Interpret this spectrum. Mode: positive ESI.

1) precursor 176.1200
128.092 3
134.071 9 C7H8N3+ (loss of C3H6)
135.045 6
135.091 6 C8H11N2+ (loss of C2H3N)
136.087 5 C7H10N3+ (loss of C3H4)
148.087 4 C8H10N3+ (loss of C2H4)
153.937 8
176.118 100 C10H14N3+ precursor
ID: Best ion formula, uncertain: C10H14N3+. RT 8.6 min.

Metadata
Sample origin: Rattus norvegicus
Instrument: Q Exactive
Sample: setting: site MI; extract: 50% MeOH; method: C18 reverse phase, positive mode, Q Exactive; material: cecum
Title: CMI - SEED - Cecum Metabolomics
MassIVE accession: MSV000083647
